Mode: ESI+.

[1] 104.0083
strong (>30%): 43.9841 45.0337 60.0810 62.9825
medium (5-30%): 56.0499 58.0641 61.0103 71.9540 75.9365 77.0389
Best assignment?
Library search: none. No confident formula. Elutes at 88 s.

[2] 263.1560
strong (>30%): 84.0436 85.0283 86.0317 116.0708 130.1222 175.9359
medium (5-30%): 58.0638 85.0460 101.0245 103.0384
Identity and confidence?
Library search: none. No confident formula. Fragments with one fitting formula: 58.0638 C3H8N+. Elutes at 92 s.

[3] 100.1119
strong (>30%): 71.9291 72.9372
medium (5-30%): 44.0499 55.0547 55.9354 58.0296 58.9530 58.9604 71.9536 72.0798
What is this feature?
Ion formula C6H14N+; adduct and structure open. This ion alone may not settle the call. Much of the strong signal is not assigned to this ion. Elutes at 94 s.

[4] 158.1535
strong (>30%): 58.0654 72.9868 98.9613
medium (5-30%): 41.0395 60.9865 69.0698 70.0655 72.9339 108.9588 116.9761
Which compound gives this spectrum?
Best ion formula, uncertain: C9H20NO+. Much of the strong signal is not assigned to this ion. Elutes at 102 s.

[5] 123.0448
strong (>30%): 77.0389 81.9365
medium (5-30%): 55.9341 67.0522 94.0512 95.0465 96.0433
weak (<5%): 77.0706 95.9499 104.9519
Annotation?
Best ion formula, uncertain: C7H7O2+. This spectrum alone may not be enough to confirm it. Elutes at 122 s.

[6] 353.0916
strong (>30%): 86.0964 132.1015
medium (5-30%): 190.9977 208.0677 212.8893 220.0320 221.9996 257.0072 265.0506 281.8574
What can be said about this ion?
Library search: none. No confident formula. Fragments with one fitting formula: 86.0964 C5H12N+. Elutes at 125 s.

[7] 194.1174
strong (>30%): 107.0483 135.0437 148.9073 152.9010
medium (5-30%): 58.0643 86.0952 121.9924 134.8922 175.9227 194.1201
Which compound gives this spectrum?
C11H16NO2+; most likely C11H15NO2 as [M+H]+. No structure assigned. Elutes at 134 s.

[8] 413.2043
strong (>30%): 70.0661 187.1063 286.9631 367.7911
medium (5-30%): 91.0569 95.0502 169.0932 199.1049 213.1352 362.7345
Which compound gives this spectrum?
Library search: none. No confident formula. Fragments with one fitting formula: 95.0502 C6H7O+, 70.0661 C4H8N+. Elutes at 179 s.

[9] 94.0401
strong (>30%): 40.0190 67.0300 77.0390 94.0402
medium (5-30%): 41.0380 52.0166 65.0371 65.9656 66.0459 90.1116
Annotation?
Best ion formula, uncertain: C4H4N3+. This spectrum alone may not be enough to confirm it. Elutes at 210 s.

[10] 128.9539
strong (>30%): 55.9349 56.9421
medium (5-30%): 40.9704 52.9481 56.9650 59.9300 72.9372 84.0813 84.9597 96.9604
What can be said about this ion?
Reads as inorganic or metal-containing ion. Elutes at 211 s.

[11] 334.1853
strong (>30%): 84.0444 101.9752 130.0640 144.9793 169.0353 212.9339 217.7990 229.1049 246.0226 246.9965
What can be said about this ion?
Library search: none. No confident formula. Fragments with one fitting formula: 84.0444 C4H6NO+. Elutes at 215 s.

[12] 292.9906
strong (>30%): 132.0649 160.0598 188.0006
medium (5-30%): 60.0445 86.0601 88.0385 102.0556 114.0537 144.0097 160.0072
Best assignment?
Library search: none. No confident formula. Fragments with one fitting formula: 88.0385 C3H6NO2+, 86.0601 C4H8NO+, 60.0445 C2H6NO+. Elutes at 221 s.

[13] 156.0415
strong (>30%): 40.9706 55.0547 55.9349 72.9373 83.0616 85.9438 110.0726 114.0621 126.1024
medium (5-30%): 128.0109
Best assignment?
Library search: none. No confident formula. Neutral losses: C2H4 to 128.0109. Elutes at 224 s.

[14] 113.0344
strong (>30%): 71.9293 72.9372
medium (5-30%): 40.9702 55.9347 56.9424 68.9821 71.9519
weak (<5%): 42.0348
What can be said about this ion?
Best ion formula, uncertain: C4H5N2O2+. Much of the strong signal is not assigned to this ion. Elutes at 226 s.

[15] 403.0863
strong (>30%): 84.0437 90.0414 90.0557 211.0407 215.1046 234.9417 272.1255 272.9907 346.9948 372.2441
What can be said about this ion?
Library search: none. No confident formula. Fragments with one fitting formula: 90.0557 C3H8NO2+. Elutes at 274 s.

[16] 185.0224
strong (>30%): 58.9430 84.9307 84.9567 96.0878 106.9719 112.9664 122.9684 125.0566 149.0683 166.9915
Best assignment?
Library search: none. No confident formula. Elutes at 283 s.

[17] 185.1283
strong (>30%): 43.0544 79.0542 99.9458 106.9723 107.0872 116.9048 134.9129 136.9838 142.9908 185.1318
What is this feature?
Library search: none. No confident formula. Fragments with one fitting formula: 79.0542 C6H7+, 43.0544 C3H7+. Elutes at 314 s.

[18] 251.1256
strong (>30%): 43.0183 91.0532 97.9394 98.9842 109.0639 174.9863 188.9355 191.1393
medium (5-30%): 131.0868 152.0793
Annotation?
Best ion formula, uncertain: C12H20NaO4+. Elutes at 349 s.
Peak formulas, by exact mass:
- 109.0639: C7H9O+
- 91.0532: C7H7+
- 43.0183: C2H3O+

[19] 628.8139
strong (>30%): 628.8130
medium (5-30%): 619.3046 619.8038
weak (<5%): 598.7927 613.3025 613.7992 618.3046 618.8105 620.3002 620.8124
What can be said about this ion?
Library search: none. No confident formula. Elutes at 360 s.

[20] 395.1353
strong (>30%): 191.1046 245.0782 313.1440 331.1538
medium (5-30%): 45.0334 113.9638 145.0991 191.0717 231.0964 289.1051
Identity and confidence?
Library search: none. No confident formula. Fragments with one fitting formula: 45.0334 C2H5O+. Elutes at 408 s.

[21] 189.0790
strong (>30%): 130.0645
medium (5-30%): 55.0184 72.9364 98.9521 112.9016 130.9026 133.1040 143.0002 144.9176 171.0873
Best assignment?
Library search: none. No confident formula. Fragments with one fitting formula: 130.0645 C9H8N+, 55.0184 C3H3O+. Elutes at 414 s.

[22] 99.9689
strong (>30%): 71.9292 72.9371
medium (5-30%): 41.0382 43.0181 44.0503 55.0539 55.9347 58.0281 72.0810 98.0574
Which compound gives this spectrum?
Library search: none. No confident formula. Elutes at 429 s.

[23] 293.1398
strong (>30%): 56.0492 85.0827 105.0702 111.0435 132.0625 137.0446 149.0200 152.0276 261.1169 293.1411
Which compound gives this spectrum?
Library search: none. No confident formula. Fragments with one fitting formula: 105.0702 C8H9+, 56.0492 C3H6N+. Elutes at 432 s.

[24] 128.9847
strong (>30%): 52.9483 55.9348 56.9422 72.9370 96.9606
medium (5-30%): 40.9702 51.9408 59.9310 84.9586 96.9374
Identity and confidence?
Reads as inorganic or metal-containing ion. Elutes at 444 s.

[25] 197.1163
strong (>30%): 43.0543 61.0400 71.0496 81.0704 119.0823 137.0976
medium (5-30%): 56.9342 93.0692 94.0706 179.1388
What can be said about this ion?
Best ion formula, uncertain: C11H17O3+. This scan alone may not settle the call. Elutes at 466 s.
Peak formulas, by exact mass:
- 93.0692: C7H9+
- 81.0704: C6H9+
- 71.0496: C4H7O+
- 43.0543: C3H7+

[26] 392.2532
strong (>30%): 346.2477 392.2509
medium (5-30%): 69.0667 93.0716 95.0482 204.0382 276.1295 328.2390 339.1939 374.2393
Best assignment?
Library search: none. Candidate ion formulas, none certain: C21H34N3O4+, score 0.20. Neutral losses: CH2O2 to 346.2477. Elutes at 497 s.

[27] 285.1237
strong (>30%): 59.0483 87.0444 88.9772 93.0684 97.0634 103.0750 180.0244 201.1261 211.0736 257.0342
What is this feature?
Best ion formula, uncertain: C16H17N2O3+. Elutes at 498 s.
Peak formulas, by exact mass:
- 211.0736: C14H11O2+ (loss of C2H6N2O)
- 201.1261: C14H17O+ (loss of C2N2O2)
- 103.0750: C5H11O2+
- 97.0634: C6H9O+
- 87.0444: C4H7O2+
- 59.0483: C3H7O+

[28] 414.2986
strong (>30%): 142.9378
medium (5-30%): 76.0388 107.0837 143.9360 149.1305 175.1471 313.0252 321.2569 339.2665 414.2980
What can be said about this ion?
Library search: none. No confident formula. Neutral losses: C2H5NO2 to 339.2665. Fragments with one fitting formula: 76.0388 C2H6NO2+. Elutes at 512 s.

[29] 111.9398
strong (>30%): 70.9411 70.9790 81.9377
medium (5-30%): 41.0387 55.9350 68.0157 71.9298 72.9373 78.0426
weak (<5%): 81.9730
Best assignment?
Reads as inorganic or metal-containing ion. Elutes at 513 s.

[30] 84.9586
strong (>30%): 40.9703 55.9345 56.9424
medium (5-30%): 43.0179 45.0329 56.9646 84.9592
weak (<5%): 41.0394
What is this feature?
Reads as inorganic or metal-containing ion. Elutes at 523 s.

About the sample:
Organism: Homo sapiens
Mass spectrometer: 6545 Q-TOF LC/MS
Study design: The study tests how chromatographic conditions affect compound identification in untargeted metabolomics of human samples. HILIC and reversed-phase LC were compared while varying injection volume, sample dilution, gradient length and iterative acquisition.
Dose: 5 uL injection
Method: reversed-phase LC
Data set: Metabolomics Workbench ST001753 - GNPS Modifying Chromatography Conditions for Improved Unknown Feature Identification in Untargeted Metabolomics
